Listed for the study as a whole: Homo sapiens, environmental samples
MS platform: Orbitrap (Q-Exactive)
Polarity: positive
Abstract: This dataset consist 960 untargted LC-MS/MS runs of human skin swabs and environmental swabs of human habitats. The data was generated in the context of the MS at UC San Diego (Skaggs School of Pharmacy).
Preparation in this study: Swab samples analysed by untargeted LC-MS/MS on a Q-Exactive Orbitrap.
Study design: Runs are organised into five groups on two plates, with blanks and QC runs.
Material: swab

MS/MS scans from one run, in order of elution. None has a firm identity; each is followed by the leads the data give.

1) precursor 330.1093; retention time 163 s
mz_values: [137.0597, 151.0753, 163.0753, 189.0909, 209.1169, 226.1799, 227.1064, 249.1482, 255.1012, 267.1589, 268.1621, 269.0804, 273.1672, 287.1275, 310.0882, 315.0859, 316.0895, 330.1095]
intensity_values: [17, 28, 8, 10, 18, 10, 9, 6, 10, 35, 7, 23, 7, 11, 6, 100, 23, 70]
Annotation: Reads as metal adduct ion.

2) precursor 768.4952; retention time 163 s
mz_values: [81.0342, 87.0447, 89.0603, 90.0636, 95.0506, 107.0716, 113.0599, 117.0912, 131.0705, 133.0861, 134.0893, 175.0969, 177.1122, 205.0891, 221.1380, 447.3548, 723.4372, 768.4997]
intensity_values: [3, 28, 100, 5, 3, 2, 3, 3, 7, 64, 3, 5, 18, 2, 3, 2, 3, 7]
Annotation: Ion C34H74NO17+, likely [M+NH4]+ of C34H70O17; structure open. Likely class: Organooxygen compounds.
Peak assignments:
  87.0447: C4H7O2+
  89.0603: C4H9O2+
  131.0705: C6H11O3+
  133.0861: C6H13O3+
  175.0969: C8H15O4+
  177.1122: C8H17O4+
  768.4997: precursor
Candidates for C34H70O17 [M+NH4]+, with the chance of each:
  CCOCCOCCOCCOCCOCCOCCOCCOCCOCCOCCOCCOCCOCCOCCOCCOCCO (in silico), p=0.14
  other, p=0.86

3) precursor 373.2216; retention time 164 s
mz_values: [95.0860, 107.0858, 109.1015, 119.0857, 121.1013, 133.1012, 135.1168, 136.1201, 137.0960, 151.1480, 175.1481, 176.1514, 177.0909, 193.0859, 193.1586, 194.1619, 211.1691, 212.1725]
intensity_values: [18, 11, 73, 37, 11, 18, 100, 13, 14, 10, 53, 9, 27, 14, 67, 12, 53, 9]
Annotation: Ion C19H33O7+, likely [M+H]+ of C19H32O7; structure open. Likely class: Fatty Acyls.
Peak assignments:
  95.0860: C7H11+
  107.0858: C8H11+
  109.1015: C8H13+
  119.0857: C9H11+
  121.1013: C9H13+
  133.1012: C10H13+
  135.1168: C10H15+
  137.0960: C9H13O+
  151.1480: C11H19+
  175.1481: C13H19+
  177.0909: C11H13O2+
  193.0859: C11H13O3+
  193.1586: C13H21O+
  211.1691: C13H23O2+
Candidates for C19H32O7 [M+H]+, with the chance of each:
  CC1=CC(=O)CC(C)(C)C1CCC(C)OC1OC(CO)C(O)C(O)C1O, p=0.12
  other, p=0.88

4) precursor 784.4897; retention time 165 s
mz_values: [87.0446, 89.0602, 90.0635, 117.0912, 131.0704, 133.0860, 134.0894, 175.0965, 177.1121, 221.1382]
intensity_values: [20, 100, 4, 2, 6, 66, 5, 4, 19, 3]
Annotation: [M+NH4]+ of C34H70O18, probably HO-PEG17-OH, OCCOCCOCCOCCOCCOCCOCCOCCOCCOCCOCCOCCOCCOCCOCCOCCOCCO. Likely class: Organooxygen compounds.
Peak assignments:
  87.0446: C4H7O2+
  89.0602: C4H9O2+
  131.0704: C6H11O3+
  133.0860: C6H13O3+
  177.1121: C8H17O4+
Candidates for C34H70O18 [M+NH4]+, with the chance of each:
  HO-PEG17-OH, OCCOCCOCCOCCOCCOCCOCCOCCOCCOCCOCCOCCOCCOCCOCCOCCOCCO, p=0.87
  other, p=0.13

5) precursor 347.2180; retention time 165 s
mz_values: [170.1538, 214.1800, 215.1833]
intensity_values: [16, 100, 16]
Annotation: Ion C16H31N2O6+, likely [M+H]+ of C16H30N2O6; structure open. Likely class: Carboxylic acids and derivatives.
Peak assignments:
  170.1538: C10H20NO+
  214.1800: C12H24NO2+
Candidates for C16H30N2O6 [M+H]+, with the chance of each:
  CCCCCCCC(=O)N(CCO)CCN(CC(=O)O)CC(=O)O (in silico), p=0.17
  other, p=0.83

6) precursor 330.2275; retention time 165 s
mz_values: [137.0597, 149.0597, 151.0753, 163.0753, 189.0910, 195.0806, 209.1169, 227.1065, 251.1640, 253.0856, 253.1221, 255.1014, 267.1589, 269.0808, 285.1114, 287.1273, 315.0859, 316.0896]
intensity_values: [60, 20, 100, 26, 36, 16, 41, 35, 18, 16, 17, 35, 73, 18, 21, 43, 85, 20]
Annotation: Ion C17H32NO5+, likely [M+NH4]+ of C17H28O5; structure open.

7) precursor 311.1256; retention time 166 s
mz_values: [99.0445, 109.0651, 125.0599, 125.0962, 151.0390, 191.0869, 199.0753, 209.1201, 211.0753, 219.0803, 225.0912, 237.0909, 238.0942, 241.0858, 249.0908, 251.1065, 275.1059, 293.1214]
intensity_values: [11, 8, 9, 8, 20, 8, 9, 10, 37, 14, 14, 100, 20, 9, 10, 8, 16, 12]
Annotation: Mass differences fit 2 H2O to 275.1059. Small ions: 125.0962 C8H13O+, 125.0599 C7H9O2+, 109.0651 C7H9O+, 99.0445 C5H7O2+. Tentative formulas, best first: C17H20NaO4+ (score 0.10, explains 69%).

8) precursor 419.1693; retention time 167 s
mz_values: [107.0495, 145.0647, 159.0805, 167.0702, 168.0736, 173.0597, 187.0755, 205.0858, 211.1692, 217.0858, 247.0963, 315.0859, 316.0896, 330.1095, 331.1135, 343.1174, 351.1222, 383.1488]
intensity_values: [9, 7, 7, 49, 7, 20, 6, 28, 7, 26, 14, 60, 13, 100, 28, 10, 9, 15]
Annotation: Likely syringaresinol, COc1cc(C2OCC3C(c4cc(OC)c(O)c(OC)c4)OCC23)cc(OC)c1O or a close isomer (C22H26O8, [M+H]+).
Peak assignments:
  107.0495: C7H7O+
  145.0647: C10H9O+
  159.0805: C11H11O+
  167.0702: C9H11O3+
  173.0597: C11H9O2+
  187.0755: C12H11O2+
  205.0858: C12H13O3+
  217.0858: C13H13O3+
  247.0963: C14H15O4+
  315.0859: C17H15O6+
  330.1095: C18H18O6+•
  343.1174: C19H19O6+
  351.1222: C21H19O5+
  383.1488: C22H23O6+
Candidates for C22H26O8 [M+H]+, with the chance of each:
  syringaresinol, COc1cc(C2OCC3C(c4cc(OC)c(O)c(OC)c4)OCC23)cc(OC)c1O, p=0.44
  other, p=0.56

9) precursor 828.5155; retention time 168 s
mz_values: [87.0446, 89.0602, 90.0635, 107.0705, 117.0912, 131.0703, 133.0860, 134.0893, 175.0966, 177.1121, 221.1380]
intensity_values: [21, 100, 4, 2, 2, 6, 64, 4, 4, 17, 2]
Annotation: [M+NH4]+ of C36H74O19, probably OCCOCCOCCOCCOCCOCCOCCOCCOCCOCCOCCOCCOCCOCCOCCOCCOCCOCCO. Likely class: Organooxygen compounds.
Peak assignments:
  87.0446: C4H7O2+
  89.0602: C4H9O2+
  131.0703: C6H11O3+
  133.0860: C6H13O3+
  175.0966: C8H15O4+
  177.1121: C8H17O4+
Candidates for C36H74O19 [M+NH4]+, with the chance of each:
  OCCOCCOCCOCCOCCOCCOCCOCCOCCOCCOCCOCCOCCOCCOCCOCCOCCOCCO, p=0.70
  other, p=0.30

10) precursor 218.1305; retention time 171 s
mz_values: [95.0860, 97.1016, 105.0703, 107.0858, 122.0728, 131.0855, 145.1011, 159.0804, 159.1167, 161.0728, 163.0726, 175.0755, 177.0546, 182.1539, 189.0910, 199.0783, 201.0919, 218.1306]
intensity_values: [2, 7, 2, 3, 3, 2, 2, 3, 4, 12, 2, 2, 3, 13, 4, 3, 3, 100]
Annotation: Mass differences fit HCl to 182.1539. Small ions: 159.1167 C12H15+, 145.1011 C11H13+, 131.0855 C10H11+, 107.0858 C8H11+, 105.0703 C8H9+, 97.1016 C7H13+, 95.0860 C7H11+.

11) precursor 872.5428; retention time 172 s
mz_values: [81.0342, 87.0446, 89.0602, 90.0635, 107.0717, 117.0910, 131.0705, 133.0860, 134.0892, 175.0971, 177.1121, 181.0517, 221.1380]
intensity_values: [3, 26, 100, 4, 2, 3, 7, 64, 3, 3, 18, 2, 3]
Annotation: [M+NH4]+ of C38H78O20, probably OCCOCCOCCOCCOCCOCCOCCOCCOCCOCCOCCOCCOCCOCCOCCOCCOCCOCCOCCO. Likely class: Organooxygen compounds.
Peak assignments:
  87.0446: C4H7O2+
  89.0602: C4H9O2+
  131.0705: C6H11O3+
  133.0860: C6H13O3+
  177.1121: C8H17O4+
Candidates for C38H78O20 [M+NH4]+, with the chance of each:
  OCCOCCOCCOCCOCCOCCOCCOCCOCCOCCOCCOCCOCCOCCOCCOCCOCCOCCOCCO, p=0.73
  other, p=0.27

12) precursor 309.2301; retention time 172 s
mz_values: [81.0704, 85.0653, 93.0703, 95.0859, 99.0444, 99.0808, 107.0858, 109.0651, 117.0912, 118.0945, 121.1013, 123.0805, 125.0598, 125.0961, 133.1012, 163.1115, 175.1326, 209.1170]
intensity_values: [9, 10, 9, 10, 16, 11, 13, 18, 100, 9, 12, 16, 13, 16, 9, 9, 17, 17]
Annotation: Small ions: 133.1012 C10H13+, 121.1013 C9H13+, 117.0912 C6H13O2+, 109.0651 C7H9O+, 107.0858 C8H11+, 99.0808 C6H11O+, 99.0444 C5H7O2+, 95.0859 C7H11+, 93.0703 C7H9+, 85.0653 C5H9O+, 81.0704 C6H9+.

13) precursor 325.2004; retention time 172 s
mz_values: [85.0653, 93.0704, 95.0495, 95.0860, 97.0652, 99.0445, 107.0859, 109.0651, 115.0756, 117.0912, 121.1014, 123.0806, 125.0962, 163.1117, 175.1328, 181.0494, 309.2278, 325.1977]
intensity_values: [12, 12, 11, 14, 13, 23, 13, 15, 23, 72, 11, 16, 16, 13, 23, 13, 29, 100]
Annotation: Small ions: 163.1117 C11H15O+, 125.0962 C8H13O+, 123.0806 C8H11O+, 121.1014 C9H13+, 117.0912 C6H13O2+, 115.0756 C6H11O2+, 109.0651 C7H9O+, 107.0859 C8H11+, 99.0445 C5H7O2+, 97.0652 C6H9O+, 95.0860 C7H11+, 95.0495 C6H7O+, 93.0704 C7H9+, 85.0653 C5H9O+.

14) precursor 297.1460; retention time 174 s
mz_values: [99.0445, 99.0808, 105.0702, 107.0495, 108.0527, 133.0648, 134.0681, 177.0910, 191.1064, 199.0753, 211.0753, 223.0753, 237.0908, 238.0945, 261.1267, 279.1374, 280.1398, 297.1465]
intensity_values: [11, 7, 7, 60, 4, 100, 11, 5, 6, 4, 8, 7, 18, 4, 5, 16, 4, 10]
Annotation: Ion formula probably C17H22NaO3+. Another ion of the same compound would help confirm this.
Peak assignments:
  99.0445: C5H7O2+
  99.0808: C6H11O+
  105.0702: C8H9+
  107.0495: C7H7O+
  133.0648: C9H9O+
  177.0910: C11H13O2+
  191.1064: C12H15O2+
  297.1465: precursor

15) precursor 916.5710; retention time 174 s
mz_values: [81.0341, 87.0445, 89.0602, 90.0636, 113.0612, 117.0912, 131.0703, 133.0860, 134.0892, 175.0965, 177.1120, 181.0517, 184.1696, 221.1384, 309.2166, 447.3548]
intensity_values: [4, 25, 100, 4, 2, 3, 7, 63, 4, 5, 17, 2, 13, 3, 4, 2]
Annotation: [M+NH4]+ of C40H82O21, probably OCCOCCOCCOCCOCCOCCOCCOCCOCCOCCOCCOCCOCCOCCOCCOCCOCCOCCOCCOCCO. Likely class: Organooxygen compounds.
Peak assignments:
  87.0445: C4H7O2+
  89.0602: C4H9O2+
  131.0703: C6H11O3+
  133.0860: C6H13O3+
  175.0965: C8H15O4+
  177.1120: C8H17O4+
  184.1696: C11H22NO+
Candidates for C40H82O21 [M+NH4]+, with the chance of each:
  OCCOCCOCCOCCOCCOCCOCCOCCOCCOCCOCCOCCOCCOCCOCCOCCOCCOCCOCCOCCO, p=0.76
  other, p=0.24

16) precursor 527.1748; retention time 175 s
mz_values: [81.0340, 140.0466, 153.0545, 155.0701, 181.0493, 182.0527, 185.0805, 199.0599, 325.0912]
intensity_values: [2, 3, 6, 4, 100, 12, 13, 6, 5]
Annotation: Tentatively COc1cc(C(=O)OCC2OC(Oc3cc(OC)c(OC)c(OC)c3)C(O)C(O)C2O)cc(OC)c1O or a related isomer (C24H30O13, [M+H]+). Likely class: Tannins.
Peak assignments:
  153.0545: C8H9O3+
  155.0701: C8H11O3+
  181.0493: C9H9O4+
  185.0805: C9H13O4+
  199.0599: C9H11O5+
  325.0912: C15H17O8+
Candidates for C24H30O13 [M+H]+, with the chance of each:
  COc1cc(C(=O)OCC2OC(Oc3cc(OC)c(OC)c(OC)c3)C(O)C(O)C2O)cc(OC)c1O, p=0.12
  COc1cc(OC)c(OC2OC(COC(=O)c3cc(OC)c(O)c(OC)c3)C(O)C(O)C2O)c(OC)c1 (in silico), p=0.04
  other, p=0.84

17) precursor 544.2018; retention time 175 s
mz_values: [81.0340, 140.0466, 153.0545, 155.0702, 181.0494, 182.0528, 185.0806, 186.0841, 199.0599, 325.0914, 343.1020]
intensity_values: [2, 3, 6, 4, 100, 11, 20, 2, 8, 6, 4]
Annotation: Tentatively COc1cc(C(=O)OCC2OC(Oc3cc(OC)c(OC)c(OC)c3)C(O)C(O)C2O)cc(OC)c1O or a related isomer (C24H30O13, [M+NH4]+). Likely class: Tannins.
Peak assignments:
  153.0545: C8H9O3+
  155.0702: C8H11O3+
  181.0494: C9H9O4+
  185.0806: C9H13O4+
  199.0599: C9H11O5+
  325.0914: C15H17O8+
  343.1020: C15H19O9+
Candidates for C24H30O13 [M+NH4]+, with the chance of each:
  COc1cc(C(=O)OCC2OC(Oc3cc(OC)c(OC)c(OC)c3)C(O)C(O)C2O)cc(OC)c1O, p=0.38
  other, p=0.62

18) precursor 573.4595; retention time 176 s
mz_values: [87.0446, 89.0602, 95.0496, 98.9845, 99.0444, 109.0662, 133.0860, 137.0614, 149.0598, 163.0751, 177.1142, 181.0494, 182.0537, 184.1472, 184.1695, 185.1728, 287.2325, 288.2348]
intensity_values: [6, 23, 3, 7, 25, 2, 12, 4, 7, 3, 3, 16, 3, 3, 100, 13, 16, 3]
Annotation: Small ions: 133.0860 C6H13O3+, 99.0444 C5H7O2+, 89.0602 C4H9O2+, 87.0446 C4H7O2+.

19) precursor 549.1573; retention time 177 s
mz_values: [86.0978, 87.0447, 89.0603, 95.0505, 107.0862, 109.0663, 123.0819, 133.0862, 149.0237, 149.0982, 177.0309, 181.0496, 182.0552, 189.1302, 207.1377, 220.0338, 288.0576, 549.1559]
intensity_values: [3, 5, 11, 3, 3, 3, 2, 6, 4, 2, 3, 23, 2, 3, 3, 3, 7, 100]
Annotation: Small ions: 133.0862 C6H13O3+, 107.0862 C8H11+, 89.0603 C4H9O2+, 87.0447 C4H7O2+.

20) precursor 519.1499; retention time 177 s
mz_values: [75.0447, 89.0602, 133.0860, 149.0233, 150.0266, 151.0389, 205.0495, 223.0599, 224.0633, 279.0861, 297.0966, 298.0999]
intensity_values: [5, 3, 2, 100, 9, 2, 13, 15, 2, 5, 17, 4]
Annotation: Ion formula probably C25H27O12+.
Peak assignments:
  75.0447: C3H7O2+
  149.0233: C8H5O3+
  205.0495: C11H9O4+
  223.0599: C11H11O5+
  279.0861: C14H15O6+
  297.0966: C14H17O7+

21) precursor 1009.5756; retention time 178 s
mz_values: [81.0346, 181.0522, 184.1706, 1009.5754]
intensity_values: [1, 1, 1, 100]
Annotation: Ion formula probably C44H90NaO23+. Another ion of the same compound would help confirm this.

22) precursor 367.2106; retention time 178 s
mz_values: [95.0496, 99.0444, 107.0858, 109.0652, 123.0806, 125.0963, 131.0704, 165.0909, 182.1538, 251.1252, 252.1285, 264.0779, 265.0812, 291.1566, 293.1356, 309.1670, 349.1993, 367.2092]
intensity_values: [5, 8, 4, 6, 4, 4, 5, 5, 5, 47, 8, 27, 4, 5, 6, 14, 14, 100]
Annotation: Probably not a sample metabolite as such: magnesium adduct ion, MgC16H36O5Cl+.

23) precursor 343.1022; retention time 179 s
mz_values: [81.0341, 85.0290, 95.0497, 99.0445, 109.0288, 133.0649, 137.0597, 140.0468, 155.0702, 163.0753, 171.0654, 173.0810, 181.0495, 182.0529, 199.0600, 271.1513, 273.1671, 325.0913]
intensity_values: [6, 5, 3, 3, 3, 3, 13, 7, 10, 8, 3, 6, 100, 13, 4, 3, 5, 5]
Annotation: Tentatively COc1cc(C(=O)OCC2OC(O)C(O)C(O)C2O)cc(OC)c1O or a related isomer (C15H20O10, [M+H-H2O]+).
Peak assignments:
  81.0341: C5H5O+
  85.0290: C4H5O2+
  137.0597: C8H9O2+
  155.0702: C8H11O3+
  163.0753: C10H11O2+
  173.0810: C8H13O4+
  181.0495: C9H9O4+
  325.0913: C15H17O8+
Candidates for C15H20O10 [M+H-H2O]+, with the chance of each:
  COc1cc(C(=O)OCC2OC(O)C(O)C(O)C2O)cc(OC)c1O, p=0.58
  Benzoic acid + 1O, 2MeO, O-Hex, COc1cc(C(=O)OC2OC(CO)C(O)C(O)C2O)cc(OC)c1O, p=0.04
  other, p=0.38

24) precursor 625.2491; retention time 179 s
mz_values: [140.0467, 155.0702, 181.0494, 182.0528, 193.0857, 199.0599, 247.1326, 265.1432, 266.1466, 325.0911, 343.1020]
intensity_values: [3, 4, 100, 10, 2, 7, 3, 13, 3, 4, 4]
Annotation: Tentatively COc1cc(C(=O)OCC2OC(OC3CC4(C)COC(C)(C3)C4(O)C=CC(C)=CC(=O)O)C(O)C(O)C2O)cc(OC)c1O or a related isomer (C30H40O14, [M+H]+). Likely class: Tannins.
Peak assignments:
  155.0702: C8H11O3+
  181.0494: C9H9O4+
  199.0599: C9H11O5+
  265.1432: C15H21O4+
  343.1020: C15H19O9+
Candidates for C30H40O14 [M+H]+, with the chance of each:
  COc1cc(C(=O)OCC2OC(OC3CC4(C)COC(C)(C3)C4(O)C=CC(C)=CC(=O)O)C(O)C(O)C2O)cc(OC)c1O, p=0.64
  other, p=0.36

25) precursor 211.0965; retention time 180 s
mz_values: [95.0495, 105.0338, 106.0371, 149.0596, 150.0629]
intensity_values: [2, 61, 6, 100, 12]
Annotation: [M+H]+ of C11H14O4, probably 2-(2-Hydroxyethoxy)ethyl benzoate, O=C(OCCOCCO)c1ccccc1.
Peak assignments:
  105.0338: C7H5O+ benzoyl
  149.0596: C9H9O2+
Candidates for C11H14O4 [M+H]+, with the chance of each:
  2-(2-Hydroxyethoxy)ethyl benzoate, O=C(OCCOCCO)c1ccccc1, p=0.76
  other, p=0.24
